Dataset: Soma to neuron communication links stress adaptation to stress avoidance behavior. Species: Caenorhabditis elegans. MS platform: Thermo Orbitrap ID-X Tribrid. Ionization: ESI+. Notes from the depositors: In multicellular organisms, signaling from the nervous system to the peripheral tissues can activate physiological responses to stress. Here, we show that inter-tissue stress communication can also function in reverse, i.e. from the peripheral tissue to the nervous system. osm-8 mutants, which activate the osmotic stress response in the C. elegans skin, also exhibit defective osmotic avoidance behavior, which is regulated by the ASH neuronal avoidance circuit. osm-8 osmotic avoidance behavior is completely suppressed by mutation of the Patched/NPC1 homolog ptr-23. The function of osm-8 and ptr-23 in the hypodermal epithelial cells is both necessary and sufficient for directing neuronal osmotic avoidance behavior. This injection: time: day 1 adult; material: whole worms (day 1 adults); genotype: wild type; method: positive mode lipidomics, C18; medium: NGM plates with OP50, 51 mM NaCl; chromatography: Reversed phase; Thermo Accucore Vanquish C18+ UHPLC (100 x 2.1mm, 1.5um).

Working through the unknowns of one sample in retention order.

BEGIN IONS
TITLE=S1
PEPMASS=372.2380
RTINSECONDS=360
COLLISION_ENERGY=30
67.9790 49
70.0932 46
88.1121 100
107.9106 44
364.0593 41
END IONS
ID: Best ion formula, uncertain: C19H34NO6+. A better scan would help confirm this. Much of the strong signal is not assigned to this ion. The spectrum may be mixed.

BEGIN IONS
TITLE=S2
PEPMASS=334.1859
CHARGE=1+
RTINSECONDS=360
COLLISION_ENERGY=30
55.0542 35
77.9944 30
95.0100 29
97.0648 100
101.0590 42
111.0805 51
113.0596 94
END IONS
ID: C15H28NO7+; most likely C15H24O7 as [M+NH4]+. No structure assigned. A better scan would help confirm this.
Peak assignments: 113.0596: C6H9O2+ | 111.0805: C7H11O+ | 101.0590: C5H9O2+ | 97.0648: C6H9O+ | 55.0542: C4H7+

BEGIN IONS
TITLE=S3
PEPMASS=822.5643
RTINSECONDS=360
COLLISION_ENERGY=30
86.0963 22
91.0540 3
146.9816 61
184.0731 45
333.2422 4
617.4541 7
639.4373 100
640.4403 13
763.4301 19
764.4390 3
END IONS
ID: Tentatively the lipid PC 38:6;O (C46H80NO9P, [M+H]+). This spectrum alone may not be enough to confirm it. The spectrum may be mixed.
Peak assignments: 639.4373: C36H64O7P+ | 617.4541: C34H66O7P+ | 184.0731: C5H15NO4P+ | 86.0963: C5H12N+

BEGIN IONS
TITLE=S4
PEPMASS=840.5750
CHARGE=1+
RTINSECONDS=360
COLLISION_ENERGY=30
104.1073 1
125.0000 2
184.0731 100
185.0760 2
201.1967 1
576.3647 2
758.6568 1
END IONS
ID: Best ion formula, uncertain: C46H83NO10P+. A better scan would help confirm this.
Peak assignments: 184.0731: C5H15NO4P+

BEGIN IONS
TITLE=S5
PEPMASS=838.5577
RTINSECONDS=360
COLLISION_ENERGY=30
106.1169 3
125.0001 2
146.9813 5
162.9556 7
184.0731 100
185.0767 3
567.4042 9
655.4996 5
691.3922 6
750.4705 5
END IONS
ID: [M+H]+ of C46H80NO10P; a weak lead is CCCCCCCCC=CCC=CC=CC(O)CCCC(=O)OCC(COP(=O)([O-])OCC[N+](C)(C)C)OC(=O)CCCCCCCCc1oc(CCC)c(C)c1C or something close to it. Likely class: Glycerophospholipids.
Peak assignments: 750.4705: C41H69NO9P+ | 567.4042: C36H55O5+ | 184.0731: C5H15NO4P+

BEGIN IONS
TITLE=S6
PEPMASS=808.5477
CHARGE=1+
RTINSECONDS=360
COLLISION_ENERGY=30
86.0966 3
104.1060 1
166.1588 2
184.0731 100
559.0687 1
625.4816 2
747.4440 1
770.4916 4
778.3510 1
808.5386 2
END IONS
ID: Best ion formula, uncertain: C45H79NO9P+.
Peak assignments: 808.5386: C45H79NO9P+ (precursor) | 184.0731: C5H15NO4P+

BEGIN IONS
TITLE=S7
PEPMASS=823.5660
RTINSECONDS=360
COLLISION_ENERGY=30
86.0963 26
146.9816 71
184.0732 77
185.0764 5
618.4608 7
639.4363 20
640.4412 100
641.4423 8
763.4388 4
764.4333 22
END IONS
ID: Best ion formula, uncertain: C46H81NO9P+. What was isolated is the M+1 isotope of that ion. The spectrum may be mixed.

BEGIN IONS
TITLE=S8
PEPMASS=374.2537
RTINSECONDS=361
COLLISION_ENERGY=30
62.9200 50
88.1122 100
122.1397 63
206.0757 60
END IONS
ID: Best ion formula, uncertain: C19H36NO6+. A better scan would help confirm this. Much of the strong signal is not assigned to this ion. The spectrum may be mixed.

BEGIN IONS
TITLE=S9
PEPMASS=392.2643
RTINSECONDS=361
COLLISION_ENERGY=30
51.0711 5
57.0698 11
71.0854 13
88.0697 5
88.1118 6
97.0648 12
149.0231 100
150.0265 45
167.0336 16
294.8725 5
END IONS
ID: Best ion formula, uncertain: C19H38NO7+. This ion alone may not settle the call. The spectrum may be mixed.
Peak assignments: 167.0336: C8H7O4+ | 149.0231: C8H5O3+ | 97.0648: C6H9O+ | 88.1118: C5H14N+ | 71.0854: C5H11+ | 57.0698: C4H9+

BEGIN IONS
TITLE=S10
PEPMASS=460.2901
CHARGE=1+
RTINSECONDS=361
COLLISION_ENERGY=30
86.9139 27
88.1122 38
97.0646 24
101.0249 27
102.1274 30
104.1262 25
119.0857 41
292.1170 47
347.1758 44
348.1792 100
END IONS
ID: By mass alone: 119.0857 C9H11+, 102.1274 C6H16N+, 97.0646 C6H9O+, 88.1122 C5H14N+. The spectrum may be mixed.

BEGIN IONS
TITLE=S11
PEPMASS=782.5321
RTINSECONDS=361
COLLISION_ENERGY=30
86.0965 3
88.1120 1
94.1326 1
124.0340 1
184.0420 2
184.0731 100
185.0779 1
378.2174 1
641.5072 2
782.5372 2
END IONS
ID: Best ion formula, uncertain: C43H77NO9P+.
Peak assignments: 782.5372: C43H77NO9P+ (precursor) | 184.0731: C5H15NO4P+

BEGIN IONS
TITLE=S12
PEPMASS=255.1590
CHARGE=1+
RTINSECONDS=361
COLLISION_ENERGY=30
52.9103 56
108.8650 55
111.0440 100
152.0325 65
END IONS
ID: Best ion formula, uncertain: C14H23O4+. A better scan would help confirm this. Much of the strong signal is not assigned to this ion. The spectrum may be mixed.

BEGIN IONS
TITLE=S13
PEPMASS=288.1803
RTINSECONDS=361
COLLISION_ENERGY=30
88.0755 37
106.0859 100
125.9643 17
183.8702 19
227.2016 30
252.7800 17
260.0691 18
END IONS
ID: The ion is C14H26NO5+. A better scan would help confirm this. The spectrum may be mixed.
Peak assignments: 106.0859: C4H12NO2+ | 88.0755: C4H10NO+

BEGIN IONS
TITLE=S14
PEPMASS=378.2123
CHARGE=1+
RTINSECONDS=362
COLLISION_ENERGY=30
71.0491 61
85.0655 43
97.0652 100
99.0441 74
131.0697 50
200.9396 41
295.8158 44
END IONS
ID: C17H32NO8+; most likely C17H28O8 as [M+NH4]+. No structure assigned. A better scan would help confirm this.
Peak assignments: 131.0697: C6H11O3+ | 99.0441: C5H7O2+ | 97.0652: C6H9O+ | 85.0655: C5H9O+ | 71.0491: C4H7O+

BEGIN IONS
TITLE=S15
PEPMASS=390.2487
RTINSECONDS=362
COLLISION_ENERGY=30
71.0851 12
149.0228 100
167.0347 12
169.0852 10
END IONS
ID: Best ion formula, uncertain: C19H36NO7+. This ion alone may not settle the call.
Peak assignments: 169.0852: C9H13O3+ | 149.0228: C8H5O3+ | 71.0851: C5H11+
